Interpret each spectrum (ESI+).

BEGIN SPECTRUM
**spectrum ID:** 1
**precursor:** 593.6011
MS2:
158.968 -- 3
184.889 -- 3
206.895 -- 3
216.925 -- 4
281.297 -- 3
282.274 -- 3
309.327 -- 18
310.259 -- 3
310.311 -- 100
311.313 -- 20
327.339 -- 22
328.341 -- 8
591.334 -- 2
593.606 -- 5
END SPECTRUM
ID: Likely CCCCCCCCCCCCCCCCCC(=O)NCCNC(=O)CCCCCCCCCCCCCCCCC or a close isomer (C38H76N2O2, [M+H]+). Class: Fatty Acyls. RT 721 s.
Assigned peaks: 309.327 C20H41N2+; 310.311 C20H40NO+; 327.339 C20H43N2O+; 593.606 precursor
Ranked candidates for C38H76N2O2 [M+H]+: CCCCCCCCCCCCCCCCCC(=O)NCCNC(=O)CCCCCCCCCCCCCCCCC: 75%; not listed: 25%

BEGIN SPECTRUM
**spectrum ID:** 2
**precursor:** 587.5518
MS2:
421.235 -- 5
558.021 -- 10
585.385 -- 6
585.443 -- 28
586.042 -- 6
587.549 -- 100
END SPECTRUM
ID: Ion formula C36H72N2NaO2+; adduct and structure open. This ion alone may not settle the call. RT 661 s.

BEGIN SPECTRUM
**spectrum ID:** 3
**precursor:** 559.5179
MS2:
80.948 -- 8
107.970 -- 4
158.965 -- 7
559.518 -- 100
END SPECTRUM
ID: Reads as inorganic or metal-containing ion. A better scan would help confirm this. RT 723 s.

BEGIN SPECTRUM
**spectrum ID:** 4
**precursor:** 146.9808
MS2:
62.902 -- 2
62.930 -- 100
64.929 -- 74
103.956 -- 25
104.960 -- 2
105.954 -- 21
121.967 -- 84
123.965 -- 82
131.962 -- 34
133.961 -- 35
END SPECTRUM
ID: Reads as inorganic or metal-containing ion. RT 726 s.

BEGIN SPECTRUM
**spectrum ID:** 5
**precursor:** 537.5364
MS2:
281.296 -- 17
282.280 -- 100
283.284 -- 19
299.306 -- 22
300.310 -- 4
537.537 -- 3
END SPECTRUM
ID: Tentatively N-[2-(hexadecanoylamino)ethyl]hexadecanamide, CCCCCCCCCCCCCCCC(=O)NCCNC(=O)CCCCCCCCCCCCCCC or a related isomer (C34H68N2O2, [M+H]+). Class: Fatty Acyls. RT 692 s.
Assigned peaks: 281.296 C18H37N2+; 282.280 C18H36NO+; 299.306 C18H39N2O+; 537.537 precursor
Ranked candidates for C34H68N2O2 [M+H]+: N-[2-(hexadecanoylamino)ethyl]hexadecanamide, CCCCCCCCCCCCCCCC(=O)NCCNC(=O)CCCCCCCCCCCCCCC: 68%; not listed: 32%

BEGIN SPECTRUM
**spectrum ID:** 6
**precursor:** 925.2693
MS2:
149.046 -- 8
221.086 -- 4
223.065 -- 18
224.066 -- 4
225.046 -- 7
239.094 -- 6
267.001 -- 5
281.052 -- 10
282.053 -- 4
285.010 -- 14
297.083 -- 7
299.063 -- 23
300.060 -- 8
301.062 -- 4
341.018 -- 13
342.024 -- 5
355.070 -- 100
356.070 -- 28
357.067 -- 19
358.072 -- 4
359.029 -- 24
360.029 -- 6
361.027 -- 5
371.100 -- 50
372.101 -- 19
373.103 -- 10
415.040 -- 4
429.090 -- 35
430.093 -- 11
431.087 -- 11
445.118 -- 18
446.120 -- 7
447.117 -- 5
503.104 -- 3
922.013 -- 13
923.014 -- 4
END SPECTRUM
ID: Reads as siloxane background ion. RT 655 s.

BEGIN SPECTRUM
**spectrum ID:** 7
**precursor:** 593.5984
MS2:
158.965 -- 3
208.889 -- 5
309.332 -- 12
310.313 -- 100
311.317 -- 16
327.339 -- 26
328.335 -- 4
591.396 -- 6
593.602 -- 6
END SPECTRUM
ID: Likely CCCCCCCCCCCCCCCCCC(=O)NCCNC(=O)CCCCCCCCCCCCCCCCC or a close isomer (C38H76N2O2, [M+H]+). Class: Fatty Acyls. RT 720 s.
Assigned peaks: 310.313 C20H40NO+; 327.339 C20H43N2O+; 593.602 precursor
Ranked candidates for C38H76N2O2 [M+H]+: CCCCCCCCCCCCCCCCCC(=O)NCCNC(=O)CCCCCCCCCCCCCCCCC: 75%; not listed: 25%

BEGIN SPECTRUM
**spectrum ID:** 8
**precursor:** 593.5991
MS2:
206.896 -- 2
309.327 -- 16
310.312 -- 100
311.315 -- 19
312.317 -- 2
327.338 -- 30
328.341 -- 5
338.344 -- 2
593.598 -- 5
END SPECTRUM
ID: Likely CCCCCCCCCCCCCCCCCC(=O)NCCNC(=O)CCCCCCCCCCCCCCCCC or a close isomer (C38H76N2O2, [M+H]+). Class: Fatty Acyls. RT 724 s.
Assigned peaks: 309.327 C20H41N2+; 310.312 C20H40NO+; 327.338 C20H43N2O+; 593.598 precursor
Ranked candidates for C38H76N2O2 [M+H]+: CCCCCCCCCCCCCCCCCC(=O)NCCNC(=O)CCCCCCCCCCCCCCCCC: 75%; not listed: 25%

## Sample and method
Sample origin: Acinonyx jubatus
Acquired on: maXis
Preparation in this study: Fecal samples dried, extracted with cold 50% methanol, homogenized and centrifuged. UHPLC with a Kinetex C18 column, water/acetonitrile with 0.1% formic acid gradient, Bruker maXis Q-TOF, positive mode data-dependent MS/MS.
This injection: treatment: beef-only diet; method: C18 UHPLC, maXis Q-TOF, positive mode; extract: 50% methanol; material: feces
Dataset: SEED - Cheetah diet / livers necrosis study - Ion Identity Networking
